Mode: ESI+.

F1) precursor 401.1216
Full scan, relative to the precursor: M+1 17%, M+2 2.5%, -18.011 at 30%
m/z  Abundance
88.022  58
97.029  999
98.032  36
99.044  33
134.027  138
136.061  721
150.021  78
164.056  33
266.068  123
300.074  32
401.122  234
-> Tentatively Nc1ncnc2c1ncn2C1OC(CS(=O)CCC(N)C(=O)O)C(O)C1O (C14H20N6O6S, [M+H]+). (p = 0.64). Observed at 7.0 min. Collision energy 30.
Peaks:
- 88.022: C3H6NS+
- 97.029: C5H5O2+
- 134.027: C4H8NO2S+
- 136.061: C5H6N5+
- 150.021: C4H8NO3S+
- 401.122: C14H21N6O6S+ precursor
Structure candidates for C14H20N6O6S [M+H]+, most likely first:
- Nc1ncnc2c1ncn2C1OC(CS(=O)CCC(N)C(=O)O)C(O)C1O (0.64)
- not listed (0.36)

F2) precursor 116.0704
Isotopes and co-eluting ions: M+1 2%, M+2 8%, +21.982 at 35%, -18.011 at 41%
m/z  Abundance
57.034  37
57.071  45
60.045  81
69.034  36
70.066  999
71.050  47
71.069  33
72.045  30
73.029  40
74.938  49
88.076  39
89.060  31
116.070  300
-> Tentatively Proline, O=C(O)C1CCCN1 (C5H9NO2, [M+H]+). (p = 0.68). Observed at 7.1 min. Collision energy 30.
Peaks:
- 57.071: C4H9+ (loss of CHNO2)
- 60.045: C2H6NO+ (loss of C3H4O)
- 70.066: C4H8N+ (loss of CH2O2)
- 71.050: C4H7O+ (loss of CH3NO)
- 116.070: C5H10NO2+ precursor
Structure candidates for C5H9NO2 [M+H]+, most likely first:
- Proline, O=C(O)C1CCCN1 (0.68)
- not listed (0.32)

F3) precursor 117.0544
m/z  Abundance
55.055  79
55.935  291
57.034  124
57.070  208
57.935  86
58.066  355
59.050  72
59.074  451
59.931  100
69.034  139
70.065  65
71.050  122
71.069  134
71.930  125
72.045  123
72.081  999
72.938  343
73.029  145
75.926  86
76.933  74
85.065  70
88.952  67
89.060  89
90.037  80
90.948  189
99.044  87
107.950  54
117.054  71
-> Tentative composition C5H9O3+. Another ion of the same compound would help confirm this. Some main peaks are unassigned, so the spectrum may be mixed. The spectrum may be mixed. Observed at 7.1 min. Collision energy 30.

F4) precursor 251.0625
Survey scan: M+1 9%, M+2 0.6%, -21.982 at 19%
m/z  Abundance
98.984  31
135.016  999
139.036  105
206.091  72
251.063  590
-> Likely deoxyuridine, O=c1ccn(C2CC(O)C(CO)O2)c(=O)[nH]1 or a close isomer (C9H12N2O5, [M+Na]+). (p = 0.74). Observed at 7.2 min. Collision energy 30.
Peaks:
- 135.016: C4H4N2NaO2+
- 139.036: C5H8NaO3+
- 251.063: C9H12N2NaO5+ precursor
Structure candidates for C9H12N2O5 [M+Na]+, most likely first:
- deoxyuridine, O=c1ccn(C2CC(O)C(CO)O2)c(=O)[nH]1 (0.32)
- not listed (0.68)

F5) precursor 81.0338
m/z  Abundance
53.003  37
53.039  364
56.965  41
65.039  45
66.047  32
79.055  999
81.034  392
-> Neutral losses: CO to 53.039. The spectrum may be mixed. Observed at 7.3 min. Collision energy 30.

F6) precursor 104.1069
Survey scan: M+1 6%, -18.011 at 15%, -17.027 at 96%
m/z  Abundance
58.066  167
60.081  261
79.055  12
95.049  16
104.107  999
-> [M]+ of C5H14NO; a weak lead is Choline, C[N+](C)(C)CCO or something close to it. (p = 0.61). Observed at 7.4 min. Collision energy 30.
Peaks:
- 58.066: C3H8N+ (loss of C2H6O)
- 60.081: C3H10N+ (loss of C2H4O)
- 104.107: C5H14NO+ precursor
Structure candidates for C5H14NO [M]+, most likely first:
- Choline, C[N+](C)(C)CCO (0.45)
- not listed (0.55)

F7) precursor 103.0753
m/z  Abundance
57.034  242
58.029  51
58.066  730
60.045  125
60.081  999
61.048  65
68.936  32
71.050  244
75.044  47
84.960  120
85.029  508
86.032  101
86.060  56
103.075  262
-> Tentative composition C5H11O2+. Another ion of the same compound would help confirm this. Some main peaks are unassigned, so the spectrum may be mixed. The spectrum may be mixed. Observed at 7.5 min. Collision energy 30.

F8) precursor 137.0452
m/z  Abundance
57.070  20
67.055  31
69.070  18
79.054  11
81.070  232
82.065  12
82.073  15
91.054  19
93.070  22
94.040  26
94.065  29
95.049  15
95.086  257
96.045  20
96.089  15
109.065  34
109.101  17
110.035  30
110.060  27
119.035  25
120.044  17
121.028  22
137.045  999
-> Ion formula C5H5N4O+; adduct and structure open. The spectrum may be mixed. Observed at 7.6 min. Collision energy 30.

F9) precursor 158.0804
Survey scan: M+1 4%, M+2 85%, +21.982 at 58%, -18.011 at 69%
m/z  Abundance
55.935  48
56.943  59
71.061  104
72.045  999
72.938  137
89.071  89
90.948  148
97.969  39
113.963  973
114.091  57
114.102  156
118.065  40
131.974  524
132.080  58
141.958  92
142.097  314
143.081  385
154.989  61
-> Tentative composition C7H12NO3+. This spectrum alone may not be enough to confirm it. Some main peaks are unassigned, so the spectrum may be mixed. Observed at 7.8 min. Collision energy 30.

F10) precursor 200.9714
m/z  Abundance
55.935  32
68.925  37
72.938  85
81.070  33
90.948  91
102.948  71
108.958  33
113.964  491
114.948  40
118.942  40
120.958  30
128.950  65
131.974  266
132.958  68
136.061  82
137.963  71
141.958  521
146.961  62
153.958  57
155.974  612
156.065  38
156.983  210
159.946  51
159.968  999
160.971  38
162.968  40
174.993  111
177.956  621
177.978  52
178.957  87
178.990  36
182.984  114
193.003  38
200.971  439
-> Reads as inorganic or metal-containing ion. (p = 0.80) The spectrum may be mixed. Observed at 8.0 min. Collision energy 30.

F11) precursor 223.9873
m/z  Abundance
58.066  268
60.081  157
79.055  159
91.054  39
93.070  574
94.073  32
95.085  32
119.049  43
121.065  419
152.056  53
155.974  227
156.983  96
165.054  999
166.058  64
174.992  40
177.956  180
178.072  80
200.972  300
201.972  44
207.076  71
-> Unknown. Observed at 8.0 min. Collision energy 30.

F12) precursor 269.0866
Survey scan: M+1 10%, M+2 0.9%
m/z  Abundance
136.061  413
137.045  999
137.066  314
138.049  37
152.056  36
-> [M+H]+ of C10H12N4O5, probably Inosine, O=c1nc[nH]c2c1ncn2C1OC(CO)C(O)C1O. (p = 0.78). Observed at 8.0 min. Collision energy 30.
Peaks:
- 137.045: C5H5N4O+ (piece *n1cnc2c(=O)nc[nH]c21)
Structure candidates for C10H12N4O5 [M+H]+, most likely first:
- Inosine, O=c1nc[nH]c2c1ncn2C1OC(CO)C(O)C1O (0.78)
- Allopurinol riboside, OCC1OC(n2ncc3c(O)ncnc32)C(O)C1O (0.12)
- not listed (0.10)

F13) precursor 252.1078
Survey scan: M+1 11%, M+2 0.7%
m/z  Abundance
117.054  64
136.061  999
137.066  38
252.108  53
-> Tentatively Deoxyadenosine, Nc1ncnc2c1ncn2C1CC(O)C(CO)O1 (C10H13N5O3, [M+H]+). (p = 0.56). Observed at 8.0 min. Collision energy 30.
Peaks:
- 117.054: C5H9O3+
- 136.061: C5H6N5+
- 252.108: C10H14N5O3+ precursor
Structure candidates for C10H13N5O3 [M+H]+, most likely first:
- Deoxyadenosine, Nc1ncnc2c1ncn2C1CC(O)C(CO)O1 (0.56)
- 5'-deoxyadenosine, CC1OC(n2cnc3c(N)ncnc32)C(O)C1O (0.05)
- not listed (0.39)

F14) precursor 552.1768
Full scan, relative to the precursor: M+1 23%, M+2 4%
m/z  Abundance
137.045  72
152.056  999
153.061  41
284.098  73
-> Low-mass fragments fit 137.045 C5H5N4O+. Ranked ion formulas (unconfirmed): C20H34N5O9S2+, score 0.16. Observed at 8.0 min. Collision energy 30.

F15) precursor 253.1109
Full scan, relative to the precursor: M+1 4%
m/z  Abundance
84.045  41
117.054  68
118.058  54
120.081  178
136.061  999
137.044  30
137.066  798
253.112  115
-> Tentatively Deoxyadenosine, Nc1ncnc2c1ncn2C1CC(O)C(CO)O1 (C10H13N5O3, [M+H]+). What was isolated is the M+1 isotope of that ion. (p = 0.53). Observed at 8.0 min. Collision energy 30.

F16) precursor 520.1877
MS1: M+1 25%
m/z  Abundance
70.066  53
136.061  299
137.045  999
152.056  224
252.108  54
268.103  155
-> Low-mass fragments fit 137.045 C5H5N4O+, 136.061 C5H6N5+, 70.066 C4H8N+. Observed at 8.1 min. Collision energy 30.

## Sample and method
Species: Homo sapiens
Method: positive mode, HSS T3 reversed phase
Material: colorectal cancer cells
Strain: RKO
Treatment: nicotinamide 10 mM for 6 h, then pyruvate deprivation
Time: 72 h pyruvate deprivation
Genotype: SIRT3 knockdown (shSIRT3)
Study: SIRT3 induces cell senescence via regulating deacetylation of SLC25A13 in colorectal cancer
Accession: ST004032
